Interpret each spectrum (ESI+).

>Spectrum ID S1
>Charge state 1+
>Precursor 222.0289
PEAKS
56.0497;4 [C3H6N+ loss of C2H8KO4P]
60.0445;4 [C2H6NO+ loss of C3H8KO3P]
70.0651;9 [C4H8N+ loss of CH6KO4P]
71.0729;7
72.0807;6 [C4H10N+ loss of CH4KO4P]
84.0442;8 [C4H6NO+ loss of CH8KO3P]
86.0963;71 [C5H12N+ loss of H2KO4P]
104.1068;58 [C5H14NO+ choline]
105.1101;49
126.0547;7
133.0342;7
134.0355;8
138.0547;9
161.0292;13
162.0306;22
162.9554;59 [C2H5KO4P+ loss of C3H9N]
186.0756;5
222.0294;100 [C5H14KNO4P+ precursor]
Likely Phosphocholine, C[N+](C)(C)CCOP(=O)([O-])O (C5H14NO4P, [M+K]+). A better scan would help confirm this. (p = 0.75). RT = 22 s.
Candidates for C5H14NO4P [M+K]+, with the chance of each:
  Phosphocholine, C[N+](C)(C)CCOP(=O)([O-])O (75%)
  other (25%)

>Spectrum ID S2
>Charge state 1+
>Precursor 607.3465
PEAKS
70.0651;9 [C4H8N+]
86.0962;7 [C5H12N+]
124.0754;6 [C7H10NO+]
136.0755;13 [C8H10NO+]
164.0702;13 [C9H10NO2+]
180.1015;32 [C10H14NO2+]
211.1225;18 [C14H15N2+]
212.1302;12 [C14H16N2+•]
225.1382;15 [C15H17N2+]
283.1440;10 [C17H19N2O2+]
285.1591;26 [C17H21N2O2+]
299.1747;19 [C18H23N2O2+]
303.1695;14 [C17H23N2O3+]
357.1800;62 [C20H25N2O4+]
358.1878;100 [C21H25N3NaO+]
482.2673;10
483.2716;9
607.3478;44 [C32H48N4NaO6+ precursor]
Tentative composition C32H48N4NaO6+. This ion alone may not settle the call. (p = 0.66). RT = 152 s

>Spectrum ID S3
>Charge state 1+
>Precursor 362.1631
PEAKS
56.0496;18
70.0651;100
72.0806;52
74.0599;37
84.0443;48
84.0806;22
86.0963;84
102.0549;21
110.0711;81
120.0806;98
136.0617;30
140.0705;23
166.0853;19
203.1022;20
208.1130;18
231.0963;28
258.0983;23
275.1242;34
Small ions: 140.0705 C7H10NO2+, 136.0617 C5H6N5+, 120.0806 C8H10N+, 110.0711 C5H8N3+, 102.0549 C4H8NO2+, 86.0963 C5H12N+, 84.0806 C5H10N+, 84.0443 C4H6NO+, 74.0599 C3H8NO+, 72.0806 C4H10N+, 70.0651 C4H8N+, 56.0496 C3H6N+. Possible markers: 136.0617 (protonated adenine), 120.0806 (phenylalanine immonium), 110.0711 (histidine immonium). Tentative formulas, best first: C17H24N5O2S+ 0.09. RT = 84 s

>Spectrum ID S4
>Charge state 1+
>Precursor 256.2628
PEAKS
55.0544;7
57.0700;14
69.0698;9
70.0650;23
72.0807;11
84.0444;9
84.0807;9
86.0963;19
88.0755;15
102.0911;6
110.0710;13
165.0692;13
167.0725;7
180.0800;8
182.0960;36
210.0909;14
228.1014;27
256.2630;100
Composition C16H34NO+; not identified further. RT = 115 s

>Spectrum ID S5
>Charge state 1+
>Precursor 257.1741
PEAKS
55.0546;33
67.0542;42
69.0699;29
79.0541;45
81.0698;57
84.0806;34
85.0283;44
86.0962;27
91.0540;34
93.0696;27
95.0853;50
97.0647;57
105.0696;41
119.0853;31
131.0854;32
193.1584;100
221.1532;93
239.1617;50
Precursor loses 2 H2O to 221.1532, CH2O2 + H2O to 193.1584. Small ions: 97.0647 C6H9O+, 95.0853 C7H11+, 93.0696 C7H9+, 86.0962 C5H12N+, 85.0283 C4H5O2+, 84.0806 C5H10N+, 81.0698 C6H9+, 79.0541 C6H7+, 69.0699 C5H9+, 67.0542 C5H7+, 55.0546 C4H7+. Possible markers: 86.0962 (leucine or isoleucine immonium), 84.0806 (lysine or pipecolate immonium). RT = 152 s

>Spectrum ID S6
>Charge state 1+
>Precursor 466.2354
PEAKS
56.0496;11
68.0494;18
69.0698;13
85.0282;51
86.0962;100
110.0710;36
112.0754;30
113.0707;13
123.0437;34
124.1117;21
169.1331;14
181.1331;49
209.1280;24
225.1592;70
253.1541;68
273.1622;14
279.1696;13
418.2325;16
Precursor loses CH4S to 418.2325. Tentative formulas, best first: C23H36N3O5S+ 0.54. The first would be C23H35N3O5S as [M+H]+. Assuming C23H36N3O5S+: peaks explained: 418.2325 C22H32N3O5+, 279.1696 C15H23N2O3+, 253.1541 C13H21N2O3+, 225.1592 C12H21N2O2+, 209.1280 C11H17N2O2+, 181.1331 C10H17N2O+, 169.1331 C9H17N2O+, 124.1117 C8H14N+, 123.0437 C7H7O2+, 113.0707 C5H9N2O+, 112.0754 C6H10NO+, 110.0710 C5H8N3+, 86.0962 C5H12N+, 85.0282 C4H5O2+, 69.0698 C5H9+, 68.0494 C4H6N+, 56.0496 C3H6N+. RT = 158 s

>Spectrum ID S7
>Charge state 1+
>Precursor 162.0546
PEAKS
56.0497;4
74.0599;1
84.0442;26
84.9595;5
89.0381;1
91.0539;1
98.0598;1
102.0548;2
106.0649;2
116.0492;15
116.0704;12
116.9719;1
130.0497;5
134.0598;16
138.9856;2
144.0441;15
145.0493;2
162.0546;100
Likely formula C9H7NO2 ([M+H]+, ion C9H8NO2+). RT = 75 s

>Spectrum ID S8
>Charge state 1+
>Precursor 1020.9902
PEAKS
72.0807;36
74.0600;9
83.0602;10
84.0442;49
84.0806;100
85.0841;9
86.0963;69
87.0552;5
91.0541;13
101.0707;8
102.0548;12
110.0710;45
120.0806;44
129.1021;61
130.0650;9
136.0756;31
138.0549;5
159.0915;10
Small ions: 159.0915 C10H11N2+, 138.0549 C7H8NO2+, 136.0756 C8H10NO+, 130.0650 C9H8N+, 129.1021 C6H13N2O+, 120.0806 C8H10N+, 110.0710 C5H8N3+, 102.0548 C4H8NO2+, 101.0707 C4H9N2O+, 91.0541 C7H7+, 87.0552 C3H7N2O+, 86.0963 C5H12N+, 84.0806 C5H10N+, 84.0442 C4H6NO+, 83.0602 C4H7N2+, 74.0600 C3H8NO+, 72.0807 C4H10N+. Possible markers: 136.0756 (tyrosine immonium), 120.0806 (phenylalanine immonium), 110.0710 (histidine immonium). RT = 352 s

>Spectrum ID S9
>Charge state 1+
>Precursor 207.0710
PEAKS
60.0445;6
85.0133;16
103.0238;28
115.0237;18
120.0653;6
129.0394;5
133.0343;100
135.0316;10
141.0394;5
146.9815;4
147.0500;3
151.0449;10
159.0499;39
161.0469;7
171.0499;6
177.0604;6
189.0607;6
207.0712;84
No annotation. RT = 19 s

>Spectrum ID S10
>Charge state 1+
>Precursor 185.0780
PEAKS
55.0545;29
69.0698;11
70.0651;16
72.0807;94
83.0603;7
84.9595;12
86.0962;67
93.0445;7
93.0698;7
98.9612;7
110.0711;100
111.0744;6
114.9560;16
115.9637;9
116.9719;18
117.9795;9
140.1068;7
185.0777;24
Tentative composition C5H9N6O2+. Possibly formed in the source. Some main peaks are unassigned, so the spectrum may be mixed. RT = 83 s

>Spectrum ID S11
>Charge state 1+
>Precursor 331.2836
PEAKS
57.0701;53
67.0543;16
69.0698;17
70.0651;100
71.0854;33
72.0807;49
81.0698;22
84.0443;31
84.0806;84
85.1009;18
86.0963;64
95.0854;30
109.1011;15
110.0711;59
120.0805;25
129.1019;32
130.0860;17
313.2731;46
Precursor loses H2O to 313.2731. Small ions: 130.0860 C6H12NO2+, 129.1019 C6H13N2O+, 120.0805 C8H10N+, 110.0711 C5H8N3+, 109.1011 C8H13+, 95.0854 C7H11+, 86.0963 C5H12N+, 85.1009 C6H13+, 84.0806 C5H10N+, 84.0443 C4H6NO+, 81.0698 C6H9+, 72.0807 C4H10N+, 71.0854 C5H11+, 70.0651 C4H8N+, 69.0698 C5H9+, 67.0543 C5H7+, 57.0701 C4H9+. Possible markers: 120.0805 (phenylalanine immonium), 110.0711 (histidine immonium), 86.0963 (leucine or isoleucine immonium). Tentative formulas, best first: C20H35N4+ 0.32. RT = 120 s

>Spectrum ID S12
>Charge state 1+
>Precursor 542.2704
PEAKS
55.0544;7 [C4H7+]
56.0497;10 [C3H6N+]
69.0698;6 [C5H9+]
70.0651;100 [C4H8N+]
72.0807;40 [C4H10N+]
74.0599;17 [C3H8NO+]
84.0442;19 [C4H6NO+]
84.0806;38 [C5H10N+]
86.0962;77 [C5H12N+]
110.0710;21 [C5H8N3+]
116.0703;7 [C5H10NO2+]
120.0805;20 [C8H10N+]
129.1019;23 [C6H13N2O+]
136.0755;6 [C8H10NO+]
187.1437;6 [C9H19N2O2+]
236.1123;14 [C9H18NO6+]
349.1960;7 [C15H29N2O7+ loss of C10H11NO3]
458.2276;7 [C24H32N3O6+ loss of CH8O4]
Likely formula C25H39N3O10 ([M+H]+, ion C25H40N3O10+). (p = 0.89). RT = 138 s.
Candidates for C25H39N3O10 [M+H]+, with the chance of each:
  CCC(C)C(NC(=O)C(NCC(=O)C(O)C(O)C(O)CO)C(C)O)C(=O)NC(Cc1ccccc1)C(=O)O (in silico) (17%)
  other (83%)

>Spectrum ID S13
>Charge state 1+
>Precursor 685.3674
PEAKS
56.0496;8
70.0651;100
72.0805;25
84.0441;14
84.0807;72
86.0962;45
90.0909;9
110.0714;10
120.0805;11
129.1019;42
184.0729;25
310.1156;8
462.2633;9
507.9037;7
Small ions: 129.1019 C6H13N2O+, 120.0805 C8H10N+, 110.0714 C5H8N3+, 90.0909 C4H12NO+, 86.0962 C5H12N+, 84.0807 C5H10N+, 84.0441 C4H6NO+, 72.0805 C4H10N+, 70.0651 C4H8N+, 56.0496 C3H6N+. Possible markers: 84.0807 (lysine or pipecolate immonium), 70.0651 (proline immonium). Tentative formulas, best first: C37H53N2O10+ 0.16. RT = 356 s

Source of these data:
Sample origin: Mus musculus
Instrument: Q Exactive
Preparation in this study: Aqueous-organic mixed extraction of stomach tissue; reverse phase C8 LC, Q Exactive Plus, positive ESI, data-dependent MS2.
Health: Chagas disease (infected)
Stomach position: middle
Method: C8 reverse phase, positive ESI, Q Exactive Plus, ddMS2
Time: 89 days
Material: stomach tissue
Data set: Mice GIMap Stomach Positive
